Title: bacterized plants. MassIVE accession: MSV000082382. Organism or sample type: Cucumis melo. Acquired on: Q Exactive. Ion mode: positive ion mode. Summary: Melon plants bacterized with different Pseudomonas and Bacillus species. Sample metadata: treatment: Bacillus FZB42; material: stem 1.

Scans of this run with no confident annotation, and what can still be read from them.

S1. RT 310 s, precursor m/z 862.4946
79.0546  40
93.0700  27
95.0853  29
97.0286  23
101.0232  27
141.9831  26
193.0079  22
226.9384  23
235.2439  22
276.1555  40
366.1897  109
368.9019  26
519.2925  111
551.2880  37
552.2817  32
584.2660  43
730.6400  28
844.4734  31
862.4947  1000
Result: Small ions: 101.0232 C4H5O3+, 97.0286 C5H5O2+, 95.0853 C7H11+, 93.0700 C7H9+, 79.0546 C6H7+. No confident formula. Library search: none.

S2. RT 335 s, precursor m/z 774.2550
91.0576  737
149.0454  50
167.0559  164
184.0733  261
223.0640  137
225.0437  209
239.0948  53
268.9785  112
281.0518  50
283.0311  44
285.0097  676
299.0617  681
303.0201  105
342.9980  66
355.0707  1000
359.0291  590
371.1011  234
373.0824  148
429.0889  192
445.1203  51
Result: Reads as siloxane background ion.

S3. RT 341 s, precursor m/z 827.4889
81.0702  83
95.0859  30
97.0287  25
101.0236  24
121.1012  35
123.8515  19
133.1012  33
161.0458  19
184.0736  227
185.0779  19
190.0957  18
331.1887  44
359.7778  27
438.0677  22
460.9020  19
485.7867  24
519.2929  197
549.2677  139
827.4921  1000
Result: Small ions: 133.1012 C10H13+, 121.1012 C9H13+, 101.0236 C4H5O3+, 97.0287 C5H5O2+, 95.0859 C7H11+, 81.0702 C6H9+. No confident formula. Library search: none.

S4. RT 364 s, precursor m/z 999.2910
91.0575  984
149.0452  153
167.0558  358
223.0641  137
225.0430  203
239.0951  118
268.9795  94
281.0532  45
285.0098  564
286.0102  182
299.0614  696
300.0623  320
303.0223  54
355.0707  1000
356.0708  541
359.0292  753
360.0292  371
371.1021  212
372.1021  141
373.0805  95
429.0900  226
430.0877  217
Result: Reads as siloxane background ion.

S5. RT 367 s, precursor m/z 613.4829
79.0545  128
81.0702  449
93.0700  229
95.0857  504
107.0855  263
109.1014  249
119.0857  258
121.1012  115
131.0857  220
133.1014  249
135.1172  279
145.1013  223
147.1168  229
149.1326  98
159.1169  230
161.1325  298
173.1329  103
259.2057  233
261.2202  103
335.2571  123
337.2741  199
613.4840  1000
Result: Best ion formula, uncertain: C39H65O5+.
Peak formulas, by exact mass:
- 79.0545 C6H7+
- 81.0702 C6H9+
- 93.0700 C7H9+
- 95.0857 C7H11+
- 107.0855 C8H11+
- 109.1014 C8H13+
- 119.0857 C9H11+
- 121.1012 C9H13+
- 131.0857 C10H11+
- 133.1014 C10H13+
- 135.1172 C10H15+
- 145.1013 C11H13+
- 147.1168 C11H15+
- 149.1326 C11H17+
- 159.1169 C12H15+
- 161.1325 C12H17+
- 173.1329 C13H17+
- 259.2057 C18H27O+
- 335.2571 C21H35O3+
- 337.2741 C21H37O3+
- 613.4840 precursor

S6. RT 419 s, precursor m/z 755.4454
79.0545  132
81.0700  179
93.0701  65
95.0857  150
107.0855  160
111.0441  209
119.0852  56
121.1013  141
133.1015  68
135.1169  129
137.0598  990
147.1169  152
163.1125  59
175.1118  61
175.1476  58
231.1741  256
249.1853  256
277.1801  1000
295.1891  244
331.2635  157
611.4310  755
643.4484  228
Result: Small ions: 163.1125 C11H15O+, 147.1169 C11H15+, 135.1169 C10H15+, 133.1015 C10H13+, 121.1013 C9H13+, 119.0852 C9H11+, 111.0441 C6H7O2+, 107.0855 C8H11+, 95.0857 C7H11+, 93.0701 C7H9+, 81.0700 C6H9+, 79.0545 C6H7+. No confident formula. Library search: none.

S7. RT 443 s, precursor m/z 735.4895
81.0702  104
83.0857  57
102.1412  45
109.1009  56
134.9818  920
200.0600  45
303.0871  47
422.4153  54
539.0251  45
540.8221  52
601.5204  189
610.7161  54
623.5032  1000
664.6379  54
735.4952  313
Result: Small ions: 109.1009 C8H13+, 83.0857 C6H11+, 81.0702 C6H9+. No confident formula. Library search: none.

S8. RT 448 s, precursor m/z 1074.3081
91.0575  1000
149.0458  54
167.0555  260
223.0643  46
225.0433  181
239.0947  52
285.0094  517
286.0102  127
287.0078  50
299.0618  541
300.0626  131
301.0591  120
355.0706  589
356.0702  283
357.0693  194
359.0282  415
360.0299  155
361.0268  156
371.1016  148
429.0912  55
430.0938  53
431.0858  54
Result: Reads as siloxane background ion.

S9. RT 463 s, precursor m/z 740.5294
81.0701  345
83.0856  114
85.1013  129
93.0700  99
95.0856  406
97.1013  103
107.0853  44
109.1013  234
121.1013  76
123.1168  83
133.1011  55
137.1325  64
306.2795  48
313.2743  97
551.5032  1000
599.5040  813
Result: Small ions: 137.1325 C10H17+, 133.1011 C10H13+, 123.1168 C9H15+, 121.1013 C9H13+, 109.1013 C8H13+, 97.1013 C7H13+, 95.0856 C7H11+, 93.0700 C7H9+, 85.1013 C6H13+, 83.0856 C6H11+, 81.0701 C6H9+. Candidate ion formulas, none certain: C41H74NO10+ (100% of fragment height). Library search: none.

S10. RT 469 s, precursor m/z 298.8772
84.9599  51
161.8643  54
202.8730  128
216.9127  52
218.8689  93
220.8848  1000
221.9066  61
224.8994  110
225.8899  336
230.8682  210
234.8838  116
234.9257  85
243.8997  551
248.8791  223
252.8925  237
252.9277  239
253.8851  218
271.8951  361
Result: Reads as inorganic or metal-containing ion.
